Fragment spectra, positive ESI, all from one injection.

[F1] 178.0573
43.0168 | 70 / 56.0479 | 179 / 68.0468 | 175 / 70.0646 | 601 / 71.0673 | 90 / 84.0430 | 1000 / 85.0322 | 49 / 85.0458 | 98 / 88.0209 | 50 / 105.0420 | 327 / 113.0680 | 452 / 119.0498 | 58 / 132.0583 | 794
Low-mass fragments fit 70.0646 C4H8N+, 56.0479 C3H6N+, 43.0168 C2H3O+. Often a marker: 70.0646 (proline immonium); isomers are possible. Eluted at 377 s.

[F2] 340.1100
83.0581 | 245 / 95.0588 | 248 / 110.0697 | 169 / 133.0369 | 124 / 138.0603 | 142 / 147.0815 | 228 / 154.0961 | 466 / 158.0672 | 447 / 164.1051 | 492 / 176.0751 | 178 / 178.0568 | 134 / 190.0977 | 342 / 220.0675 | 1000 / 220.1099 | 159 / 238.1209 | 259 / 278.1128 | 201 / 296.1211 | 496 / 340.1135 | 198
Likely formula C12H19N3O7 ([M+Na]+, ion C12H19N3NaO7+). Likely class: Carboxylic acids and derivatives. A better scan would help confirm this. Eluted at 378 s.
Candidates for C12H19N3O7 [M+Na]+, with the chance of each: O=CC(NC(Cc1cnc[nH]1)C(=O)O)C(O)C(O)C(O)CO (in silico) (15%); O=C(O)C(Cc1cnc[nH]1)NC1OC(CO)C(O)C(O)C1O (3%); something else (82%)
Peak formulas, by exact mass: 340.1135 = C12H19N3NaO7+ (precursor); 296.1211 = C11H19N3NaO5+; 220.0675 = C8H11N3NaO3+; 190.0977 = C10H12N3O+; 178.0568 = C6H9N3NaO2+; 158.0672 = C7H9N3Na+; 154.0961 = C7H12N3O+; 133.0369 = C5H6N2NaO+

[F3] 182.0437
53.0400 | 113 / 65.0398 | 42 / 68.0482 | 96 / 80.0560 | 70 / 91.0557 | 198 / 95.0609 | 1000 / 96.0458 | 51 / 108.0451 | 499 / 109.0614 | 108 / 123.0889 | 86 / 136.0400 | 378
Precursor loses CH2O2 to 136.0400, C2H2O3 to 108.0451. Low-mass fragments fit 53.0400 C4H5+. Eluted at 378 s.

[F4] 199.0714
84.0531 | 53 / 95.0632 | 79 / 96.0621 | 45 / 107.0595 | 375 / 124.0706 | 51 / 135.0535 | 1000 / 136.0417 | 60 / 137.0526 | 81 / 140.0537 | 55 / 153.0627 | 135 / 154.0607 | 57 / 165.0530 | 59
Ranked ion formulas (unconfirmed): C8H11N2O4+, score 0.34. Eluted at 379 s.

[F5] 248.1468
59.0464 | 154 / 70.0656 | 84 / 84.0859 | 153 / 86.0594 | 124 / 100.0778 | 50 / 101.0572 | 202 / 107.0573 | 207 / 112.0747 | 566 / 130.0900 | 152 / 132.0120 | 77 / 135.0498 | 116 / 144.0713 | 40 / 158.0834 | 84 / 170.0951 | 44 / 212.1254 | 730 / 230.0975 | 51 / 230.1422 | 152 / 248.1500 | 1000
Precursor loses 2 H2O to 212.1254. Low-mass fragments fit 86.0594 C4H8NO+, 70.0656 C4H8N+. Ranked ion formulas (unconfirmed): C11H22NO5+, score 0.48. Eluted at 379 s.

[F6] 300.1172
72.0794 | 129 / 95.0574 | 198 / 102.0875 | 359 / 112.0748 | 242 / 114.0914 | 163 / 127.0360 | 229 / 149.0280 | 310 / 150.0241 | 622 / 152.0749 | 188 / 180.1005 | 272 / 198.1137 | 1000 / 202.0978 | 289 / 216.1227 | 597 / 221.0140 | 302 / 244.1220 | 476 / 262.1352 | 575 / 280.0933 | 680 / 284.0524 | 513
Composition C12H18N3O6+; not identified further. This ion alone may not settle the call. Eluted at 379 s.

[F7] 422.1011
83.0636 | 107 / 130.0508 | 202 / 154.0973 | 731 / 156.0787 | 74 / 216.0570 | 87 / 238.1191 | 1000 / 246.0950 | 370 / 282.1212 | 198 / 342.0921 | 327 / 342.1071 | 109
Ranked ion formulas (unconfirmed): C12H25NO13P+, score 0.21; C19H20NO10+, score 0.10. Eluted at 379 s.

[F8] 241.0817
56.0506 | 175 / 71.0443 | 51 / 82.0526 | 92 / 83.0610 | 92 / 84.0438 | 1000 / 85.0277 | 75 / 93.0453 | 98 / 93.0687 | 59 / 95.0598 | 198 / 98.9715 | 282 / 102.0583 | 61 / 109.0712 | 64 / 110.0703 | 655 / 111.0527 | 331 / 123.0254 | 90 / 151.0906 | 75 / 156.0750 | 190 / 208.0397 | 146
Low-mass fragments fit 83.0610 C4H7N2+, 56.0506 C3H6N+. Eluted at 379 s.

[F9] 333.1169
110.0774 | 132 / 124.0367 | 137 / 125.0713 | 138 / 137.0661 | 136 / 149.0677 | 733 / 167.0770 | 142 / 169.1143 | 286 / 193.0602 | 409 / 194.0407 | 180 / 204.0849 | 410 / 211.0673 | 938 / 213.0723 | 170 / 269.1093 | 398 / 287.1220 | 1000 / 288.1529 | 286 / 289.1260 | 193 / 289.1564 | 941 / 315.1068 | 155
Likely formula C11H20N2O8 ([M+Na]+, ion C11H20N2NaO8+). The selected precursor is its M+2 isotope peak. Eluted at 380 s.

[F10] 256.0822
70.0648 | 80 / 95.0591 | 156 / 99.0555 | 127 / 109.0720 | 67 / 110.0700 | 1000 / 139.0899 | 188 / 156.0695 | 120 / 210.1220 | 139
Low-mass fragments fit 99.0555 C4H7N2O+, 70.0648 C4H8N+. Eluted at 380 s.

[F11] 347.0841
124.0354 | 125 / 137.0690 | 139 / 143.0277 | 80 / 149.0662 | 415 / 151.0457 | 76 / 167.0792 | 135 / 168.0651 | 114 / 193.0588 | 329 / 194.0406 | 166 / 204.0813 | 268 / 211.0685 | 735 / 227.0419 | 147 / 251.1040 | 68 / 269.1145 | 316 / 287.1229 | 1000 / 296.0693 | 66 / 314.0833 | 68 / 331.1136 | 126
Likely formula C11H20N2O8 ([M+K]+, ion C11H20KN2O8+). This ion alone may not settle the call. Eluted at 380 s.
Peak formulas, by exact mass: 227.0419 = C7H12KN2O4+; 211.0685 = C9H11N2O4+; 193.0588 = C9H9N2O3+; 168.0651 = C8H10NO3+; 167.0792 = C8H11N2O2+; 137.0690 = C7H9N2O+

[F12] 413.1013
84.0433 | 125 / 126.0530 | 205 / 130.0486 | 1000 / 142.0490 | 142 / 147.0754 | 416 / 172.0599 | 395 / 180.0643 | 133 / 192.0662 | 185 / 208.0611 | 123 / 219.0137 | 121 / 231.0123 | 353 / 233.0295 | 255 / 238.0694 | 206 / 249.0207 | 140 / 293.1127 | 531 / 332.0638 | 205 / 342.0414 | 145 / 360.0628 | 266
Unassigned. Eluted at 380 s.

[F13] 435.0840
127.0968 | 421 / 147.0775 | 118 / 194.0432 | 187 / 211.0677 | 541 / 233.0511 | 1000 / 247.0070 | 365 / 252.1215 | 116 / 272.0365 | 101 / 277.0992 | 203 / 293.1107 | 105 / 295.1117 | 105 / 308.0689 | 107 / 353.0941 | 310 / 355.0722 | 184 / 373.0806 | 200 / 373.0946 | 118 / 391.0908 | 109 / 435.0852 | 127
Ranked ion formulas (unconfirmed): C15H19N2O13+, score 0.11. Eluted at 380 s.

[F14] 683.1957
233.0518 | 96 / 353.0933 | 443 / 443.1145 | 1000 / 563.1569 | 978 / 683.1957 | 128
Ranked ion formulas (unconfirmed): C38H32N2NaO9+, score 0.34. Eluted at 380 s.

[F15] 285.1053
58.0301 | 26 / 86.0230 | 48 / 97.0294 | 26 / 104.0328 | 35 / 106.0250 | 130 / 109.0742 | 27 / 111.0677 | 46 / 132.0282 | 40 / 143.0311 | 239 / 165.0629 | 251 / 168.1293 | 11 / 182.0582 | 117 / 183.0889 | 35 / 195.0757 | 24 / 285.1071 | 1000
Precursor loses C6H8O6 to 109.0742. Low-mass fragments fit 104.0328 C3H6NO3+, 97.0294 C5H5O2+, 86.0230 C3H4NO2+, 58.0301 C2H4NO+. Ranked ion formulas (unconfirmed): C12H17N2O6+, score 0.36. Eluted at 381 s.

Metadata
Study design: Metabolites in vinegar were profiled by UPLC-QTOF-MS.
Preparation in this study: UPLC-QTOF-MS of vinegar, positive mode.
Method: positive mode UPLC-QTOF
Run type: pooled QC
Dataset: Analysis of metabolites in vinegar using UPLC-Qtof-MS
